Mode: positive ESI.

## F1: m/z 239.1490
55.055:43 [C4H7+];56.965:31;57.070:85 [C4H9+];67.054:64 [C5H7+];69.070:65 [C5H9+];71.086:32;81.070:90 [C6H9+];83.086:54 [C6H11+];85.065:42 [C5H9O+];89.060:1000 [C4H9O2+ (*CCOCCO)];95.086:110 [C7H11+];97.101:34;99.044:30;107.071:36;109.101:71 [C8H13+];123.117:47 [C9H15+];127.075:53 [C7H11O2+];130.086:43;133.065:44;133.086:347 [C6H13O3+ (*CCOCCOCCO)];221.190:38;239.146:52
What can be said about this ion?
[M+H]+ of C10H22O6, probably pentaethylene glycol, OCCOCCOCCOCCOCCO. Likely class: Organooxygen compounds. Elutes at 6.0 min.
Possible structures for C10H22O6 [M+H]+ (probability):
- pentaethylene glycol, OCCOCCOCCOCCOCCO 85%
- not listed 15%

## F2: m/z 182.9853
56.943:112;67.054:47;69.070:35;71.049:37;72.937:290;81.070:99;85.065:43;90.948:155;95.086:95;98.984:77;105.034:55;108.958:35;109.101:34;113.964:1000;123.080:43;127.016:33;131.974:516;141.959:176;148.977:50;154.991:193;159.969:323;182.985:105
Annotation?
Reads as inorganic or metal-containing ion. A better scan would help confirm this. Elutes at 6.1 min.

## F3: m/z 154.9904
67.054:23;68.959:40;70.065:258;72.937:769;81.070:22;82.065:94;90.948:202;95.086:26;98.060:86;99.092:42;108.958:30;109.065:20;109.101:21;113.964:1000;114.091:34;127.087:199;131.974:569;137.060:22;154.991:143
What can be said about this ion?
Likely iron adduct ion: FeC4H7N2O+. Elutes at 6.1 min.

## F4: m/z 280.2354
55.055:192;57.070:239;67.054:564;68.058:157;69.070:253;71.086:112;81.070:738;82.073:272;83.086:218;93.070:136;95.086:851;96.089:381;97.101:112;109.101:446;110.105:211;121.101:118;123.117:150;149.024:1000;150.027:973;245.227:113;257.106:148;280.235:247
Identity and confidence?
The ion is C18H31O2+. Likely class: Fatty Acyls. What was isolated is the M+1 isotope of that ion. Elutes at 6.1 min.

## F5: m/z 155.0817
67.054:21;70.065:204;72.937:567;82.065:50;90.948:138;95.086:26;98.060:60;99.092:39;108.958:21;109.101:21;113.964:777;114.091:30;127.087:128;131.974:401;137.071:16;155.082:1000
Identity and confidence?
The ion is C7H11N2O2+. Much of the strong signal is not assigned to this ion. Elutes at 6.2 min.

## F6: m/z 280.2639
55.018:108 [C3H3O+];55.055:231 [C4H7+];57.070:248 [C4H9+];67.054:556 [C5H7+];68.058:171;69.070:296 [C5H9+];81.070:728 [C6H9+];82.073:241;83.086:197 [C6H11+];93.070:137 [C7H9+];95.086:828 [C7H11+];96.089:373;97.101:132 [C7H13+];109.101:470 [C8H13+];110.105:230;121.101:134 [C9H13+];123.117:153 [C9H15+];149.024:1000;150.027:971;245.227:116 [C18H29+];257.106:137;263.237:122 [C18H31O+]
Best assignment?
The ion is C18H34NO+. Elutes at 6.2 min.

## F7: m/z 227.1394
55.055:112 [C4H7+];57.070:83 [C4H9+];68.050:73 [C4H6N+];69.070:245 [C5H9+];81.070:78 [C6H9+];83.086:138 [C6H11+];86.060:350 [C4H8NO+];86.097:649 [C5H12N+];95.086:94 [C7H11+];97.101:109 [C7H13+];107.086:67 [C8H11+];109.101:48 [C8H13+];111.117:53 [C8H15+];114.055:147 [C5H8NO2+];114.092:78 [C6H12NO+];121.101:58 [C9H13+];135.117:49 [C10H15+];181.134:53 [C10H17N2O+];191.180:59;199.144:67 [C10H19N2O2+];209.190:52;227.140:1000 [C11H19N2O3+ (precursor)]
What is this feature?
[M+H]+ of C11H18N2O3; a weak lead is cyclo(L-Leu-L-4-Hyp), CC(C)CC1NC(=O)C2CC(O)CN2C1=O or something close to it. Likely class: Carboxylic acids and derivatives. Elutes at 6.2 min.
Possible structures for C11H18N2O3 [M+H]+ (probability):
- cyclo(L-Leu-L-4-Hyp), CC(C)CC1NC(=O)C2CC(O)CN2C1=O 11%
- CC(C)CC1NC(=O)C2C(O)CCN2C1=O 6%
- CCC(C)C1NC(=O)C2CC(O)CN2C1=O 5%
- CCC(C)C1NC(=O)C2C(O)CCN2C1=O 5%
- not listed 73%

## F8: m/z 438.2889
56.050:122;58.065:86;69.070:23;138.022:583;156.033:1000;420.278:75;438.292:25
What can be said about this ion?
Candidate ion formulas, none certain: C21H44NO6S+, score 0.63. If right, neutral C21H43NO6S, [M+H]+. Under C21H44NO6S+: fragment formulas: 420.278 C21H42NO5S+, 156.033 C3H10NO4S+, 138.022 C3H8NO3S+, 58.065 C3H8N+, 56.050 C3H6N+. Elutes at 6.2 min.

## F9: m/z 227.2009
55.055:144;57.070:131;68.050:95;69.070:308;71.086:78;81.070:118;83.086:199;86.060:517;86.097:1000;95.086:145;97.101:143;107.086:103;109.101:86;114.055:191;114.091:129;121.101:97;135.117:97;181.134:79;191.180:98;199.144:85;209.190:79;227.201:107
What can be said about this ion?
By mass alone: 109.101 C8H13+, 97.101 C7H13+, 95.086 C7H11+, 83.086 C6H11+, 81.070 C6H9+, 71.086 C5H11+, 69.070 C5H9+, 57.070 C4H9+, 55.055 C4H7+. Elutes at 6.2 min.

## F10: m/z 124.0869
68.050:7 [C4H6N+];79.054:6;80.049:23 [C5H6N+];83.060:83 [C4H7N2+];84.044:6;96.045:63;97.028:6;106.065:6;107.061:41 [C6H7N2+];112.040:26;124.087:1000 [C6H10N3+ (precursor)]
Annotation?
The ion is C6H10N3+. A better scan would help confirm this. Elutes at 6.3 min.

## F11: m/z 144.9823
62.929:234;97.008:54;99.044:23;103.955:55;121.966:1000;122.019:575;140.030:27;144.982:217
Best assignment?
Reads as inorganic or metal-containing ion. A better scan would help confirm this. Elutes at 6.3 min.

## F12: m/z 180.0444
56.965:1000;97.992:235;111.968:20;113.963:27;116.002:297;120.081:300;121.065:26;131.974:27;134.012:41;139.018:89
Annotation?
Likely calcium adduct ion: CaC6H10N3O+. Elutes at 6.3 min.

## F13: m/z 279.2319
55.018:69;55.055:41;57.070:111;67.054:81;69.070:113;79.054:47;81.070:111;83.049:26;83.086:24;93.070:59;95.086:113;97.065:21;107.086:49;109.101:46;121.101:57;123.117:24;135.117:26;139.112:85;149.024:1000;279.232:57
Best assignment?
The ion is C18H31O2+. Much of the strong signal is not assigned to this ion. Elutes at 6.3 min.

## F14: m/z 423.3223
57.070:95 [C4H9+];67.054:84 [C5H7+];69.070:133 [C5H9+];81.070:134 [C6H9+];83.086:108 [C6H11+];86.060:809 [C4H8NO+];95.086:131 [C7H11+];97.101:114 [C7H13+];109.101:81 [C8H13+];111.117:53 [C8H15+];121.101:63 [C9H13+];126.055:1000 [C6H8NO2+];143.082:573 [C6H11N2O2+];245.228:61 [C18H29+];263.236:86 [C18H31O+];281.248:79 [C18H33O2+];282.279:69 [C18H36NO+];292.264:180 [C19H34NO+];299.258:229 [C18H35O3+];310.275:75 [C19H36NO2+];320.260:80 [C20H34NO2+];338.269:84 [C20H36NO3+]
Which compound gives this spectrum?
Best ion formula, uncertain: C24H43N2O4+. Elutes at 6.3 min.

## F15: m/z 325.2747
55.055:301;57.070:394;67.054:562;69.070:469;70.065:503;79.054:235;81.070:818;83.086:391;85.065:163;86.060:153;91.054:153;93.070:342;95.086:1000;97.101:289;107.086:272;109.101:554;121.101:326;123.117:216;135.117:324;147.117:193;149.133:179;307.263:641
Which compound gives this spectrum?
Precursor loses H2O to 307.263. By mass alone: 149.133 C11H17+, 135.117 C10H15+, 123.117 C9H15+, 121.101 C9H13+, 109.101 C8H13+, 107.086 C8H11+, 97.101 C7H13+, 95.086 C7H11+, 93.070 C7H9+, 91.054 C7H7+, 86.060 C4H8NO+, 83.086 C6H11+, 81.070 C6H9+, 79.054 C6H7+, 70.065 C4H8N+, 69.070 C5H9+, 67.054 C5H7+, 57.070 C4H9+, 55.055 C4H7+. Possible markers: 91.054 (benzyl or tropylium), 70.065 (proline immonium). Elutes at 6.4 min.

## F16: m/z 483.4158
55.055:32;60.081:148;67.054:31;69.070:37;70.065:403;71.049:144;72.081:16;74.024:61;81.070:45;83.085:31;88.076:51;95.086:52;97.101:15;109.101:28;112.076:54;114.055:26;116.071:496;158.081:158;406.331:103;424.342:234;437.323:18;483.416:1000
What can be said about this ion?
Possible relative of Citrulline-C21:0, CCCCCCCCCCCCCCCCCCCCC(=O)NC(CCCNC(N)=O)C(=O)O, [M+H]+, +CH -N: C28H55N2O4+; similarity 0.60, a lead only. Candidate ion formulas, none certain: C28H55N2O4+, score 0.82. If right, neutral C28H54N2O4, [M+H]+. Under C28H55N2O4+: fragments: 424.342 C25H46NO4+, 406.331 C25H44NO3+, 158.081 C7H12NO3+, 116.071 C5H10NO2+, 114.055 C5H8NO2+, 112.076 C6H10NO+, 109.101 C8H13+, 95.086 C7H11+, 88.076 C4H10NO+, 83.085 C6H11+, 81.070 C6H9+, 74.024 C2H4NO2+, 71.049 C4H7O+, 70.065 C4H8N+, 69.070 C5H9+, 67.054 C5H7+, 60.081 C3H10N+, 55.055 C4H7+. Precursor loses C3H9N to 424.342. Elutes at 6.4 min.

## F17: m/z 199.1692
55.055:106 [C4H7+];57.070:21;69.070:1000 [C5H9+];71.049:36;74.096:103;83.086:51 [C6H11+];86.097:20;97.008:21;100.076:36;106.992:33;111.117:684 [C8H15+];125.003:87;158.003:43;176.014:32
Best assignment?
Ion C12H23O2+, likely [M+H]+ of C12H22O2; structure open. Elutes at 6.5 min.

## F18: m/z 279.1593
55.018:26;55.055:21;57.070:105 [C4H9+];67.054:63 [C5H7+];69.070:41 [C5H9+];79.054:24;81.070:93 [C6H9+];83.049:31;93.070:34;95.086:102 [C7H11+];107.086:28;109.101:47 [C8H13+];111.044:46 [C6H7O2+];121.101:36;139.112:21;149.024:1000 [C8H5O3+]
What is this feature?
Ion C16H23O4+, likely [M+H]+ of C16H22O4; structure open. Likely class: Benzene and substituted derivatives. Elutes at 6.5 min.
Possible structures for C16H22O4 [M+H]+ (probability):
- Dibutyl phthalate, CCCCOC(=O)c1ccccc1C(=O)OCCCC 30%
- Diisobutyl phthalate, CC(C)COC(=O)c1ccccc1C(=O)OCC(C)C 8%
- not listed 62%

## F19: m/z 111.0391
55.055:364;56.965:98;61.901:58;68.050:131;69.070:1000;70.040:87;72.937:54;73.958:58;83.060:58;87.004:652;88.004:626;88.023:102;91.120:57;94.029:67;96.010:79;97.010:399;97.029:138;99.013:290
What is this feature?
No confident match or formula. Elutes at 6.6 min.

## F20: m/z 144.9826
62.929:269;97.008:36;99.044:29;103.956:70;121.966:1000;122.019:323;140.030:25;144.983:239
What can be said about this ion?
Reads as inorganic or metal-containing ion. Elutes at 6.8 min.

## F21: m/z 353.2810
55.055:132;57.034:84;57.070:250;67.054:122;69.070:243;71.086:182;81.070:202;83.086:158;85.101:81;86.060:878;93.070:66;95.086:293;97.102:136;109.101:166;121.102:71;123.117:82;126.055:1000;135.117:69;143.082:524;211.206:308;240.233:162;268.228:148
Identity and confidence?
Candidate ion formulas, none certain: C20H37N2O3+, score 0.45. By mass alone: 135.117 C10H15+, 126.055 C6H8NO2+, 123.117 C9H15+, 121.102 C9H13+, 109.101 C8H13+, 97.102 C7H13+, 95.086 C7H11+, 93.070 C7H9+, 86.060 C4H8NO+, 85.101 C6H13+, 83.086 C6H11+, 81.070 C6H9+, 71.086 C5H11+, 69.070 C5H9+, 67.054 C5H7+, 57.070 C4H9+, 57.034 C3H5O+, 55.055 C4H7+. Elutes at 6.8 min.

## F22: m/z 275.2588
55.055:26;57.070:870 [C4H9+];67.054:36;69.070:37;71.086:589 [C5H11+];81.070:50 [C6H9+];85.101:343 [C6H13+];89.060:1000;91.055:25;93.070:27;95.086:39;97.102:31;99.117:30;107.071:622 [C4H11O3+];119.086:24;121.102:38;130.087:54;135.117:22;147.117:23
What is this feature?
Likely 2-(2-dodecoxyethoxy)ethanol, CCCCCCCCCCCCOCCOCCO or a close isomer (C16H34O3, [M+H]+). Likely class: Organooxygen compounds. Elutes at 6.8 min.
Possible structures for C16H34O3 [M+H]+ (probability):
- 2-(2-dodecoxyethoxy)ethanol, CCCCCCCCCCCCOCCOCCO 76%
- not listed 24%

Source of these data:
Organism: Ruegeria arenilitoris
Acquired on: Q Exactive Plus
Preparation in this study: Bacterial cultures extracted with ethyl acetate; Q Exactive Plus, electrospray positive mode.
Sample: material: bacterial culture extract from marine coral isolate; extract: ethyl acetate; method: Q Exactive Plus, positive ESI
Data set: 18 Bacterial Strains 03092020
